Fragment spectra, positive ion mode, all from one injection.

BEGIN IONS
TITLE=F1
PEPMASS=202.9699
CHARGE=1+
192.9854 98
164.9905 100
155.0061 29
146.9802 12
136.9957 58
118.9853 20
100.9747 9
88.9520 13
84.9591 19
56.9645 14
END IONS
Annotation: Formula: undetermined. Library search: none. RT 0.8 min.

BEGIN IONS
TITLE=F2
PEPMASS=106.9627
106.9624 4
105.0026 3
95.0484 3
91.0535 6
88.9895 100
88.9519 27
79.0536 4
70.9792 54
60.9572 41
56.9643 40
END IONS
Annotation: Mass differences fit H2O to 88.9519, CH2O2 to 60.9572. Formula: undetermined. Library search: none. RT 0.8 min.

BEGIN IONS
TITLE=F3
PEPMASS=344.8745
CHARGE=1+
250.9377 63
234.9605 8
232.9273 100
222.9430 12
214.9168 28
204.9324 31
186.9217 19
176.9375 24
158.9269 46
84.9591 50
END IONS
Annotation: Reads as inorganic or metal-containing ion. Confidence 0.80. RT 0.8 min.

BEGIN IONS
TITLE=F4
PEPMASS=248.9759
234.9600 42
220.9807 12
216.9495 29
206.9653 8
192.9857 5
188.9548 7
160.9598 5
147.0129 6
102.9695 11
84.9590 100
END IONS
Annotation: Reads as inorganic or metal-containing ion. Confidence 0.80. RT 0.8 min.

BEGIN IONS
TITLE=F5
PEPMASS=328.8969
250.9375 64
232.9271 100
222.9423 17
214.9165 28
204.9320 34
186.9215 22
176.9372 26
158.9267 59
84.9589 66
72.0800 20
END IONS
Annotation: Reads as inorganic or metal-containing ion. Confidence 0.80. RT 0.8 min.

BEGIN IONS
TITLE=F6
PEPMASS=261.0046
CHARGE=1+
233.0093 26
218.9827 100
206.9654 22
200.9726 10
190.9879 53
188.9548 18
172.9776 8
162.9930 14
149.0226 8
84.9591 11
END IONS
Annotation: Reads as inorganic or metal-containing ion. Confidence 0.80. RT 0.8 min.

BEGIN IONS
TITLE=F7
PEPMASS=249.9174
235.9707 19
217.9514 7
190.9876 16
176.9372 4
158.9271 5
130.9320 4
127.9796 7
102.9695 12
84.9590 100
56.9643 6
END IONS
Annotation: Reads as inorganic or metal-containing ion. Confidence 0.80. RT 0.8 min.

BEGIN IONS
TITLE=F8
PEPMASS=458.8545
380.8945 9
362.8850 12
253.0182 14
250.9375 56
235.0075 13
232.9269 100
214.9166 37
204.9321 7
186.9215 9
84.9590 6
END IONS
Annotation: Reads as inorganic or metal-containing ion. Confidence 0.80. RT 0.8 min.

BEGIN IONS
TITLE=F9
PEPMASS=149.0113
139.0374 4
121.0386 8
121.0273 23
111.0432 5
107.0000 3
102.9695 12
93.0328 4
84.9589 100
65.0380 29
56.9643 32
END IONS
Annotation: Mass differences fit C2H6O to 102.9695. Formula: undetermined. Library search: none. RT 0.8 min.

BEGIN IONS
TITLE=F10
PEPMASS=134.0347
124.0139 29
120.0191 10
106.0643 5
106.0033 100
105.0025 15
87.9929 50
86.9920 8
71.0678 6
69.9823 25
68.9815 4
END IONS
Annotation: Mass differences fit C2H4 to 106.0033, C2H6O to 87.9929. Formula: undetermined. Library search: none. RT 0.8 min.

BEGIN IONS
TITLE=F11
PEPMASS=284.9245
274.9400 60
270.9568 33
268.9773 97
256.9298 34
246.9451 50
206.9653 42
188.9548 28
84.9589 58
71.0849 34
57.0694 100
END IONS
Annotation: Mass differences fit CO to 256.9298. By mass alone: 71.0849 C5H11+, 57.0694 C4H9+. Formula: undetermined. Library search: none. RT 0.8 min.

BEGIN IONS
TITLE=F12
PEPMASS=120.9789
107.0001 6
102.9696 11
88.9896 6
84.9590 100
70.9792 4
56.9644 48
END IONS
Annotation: Reads as inorganic or metal-containing ion. Confidence 0.80. RT 0.8 min.

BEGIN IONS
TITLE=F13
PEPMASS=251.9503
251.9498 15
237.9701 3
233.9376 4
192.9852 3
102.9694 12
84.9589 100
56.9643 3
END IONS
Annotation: Reads as inorganic or metal-containing ion. Confidence 0.80. RT 0.8 min.

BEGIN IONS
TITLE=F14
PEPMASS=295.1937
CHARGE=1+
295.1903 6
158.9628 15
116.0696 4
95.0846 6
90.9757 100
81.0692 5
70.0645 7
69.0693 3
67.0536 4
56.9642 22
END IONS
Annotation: By mass alone: 95.0846 C7H11+, 70.0645 C4H8N+. Formula: undetermined. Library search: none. RT 0.9 min.

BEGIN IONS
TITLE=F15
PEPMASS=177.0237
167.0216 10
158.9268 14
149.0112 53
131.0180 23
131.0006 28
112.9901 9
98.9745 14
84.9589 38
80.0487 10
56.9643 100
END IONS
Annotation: Mass differences fit CH2O2 to 131.0180. Formula: undetermined. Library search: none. RT 0.9 min.

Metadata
Source: Homo sapiens
MS platform: Orbitrap Fusion Lumos
Sample metadata: material: plasma (NIST RM 8231 suite); extract: cold ethanol protein precipitation; group: suite 3 material B; method: C18 HSS T3, positive mode
Title: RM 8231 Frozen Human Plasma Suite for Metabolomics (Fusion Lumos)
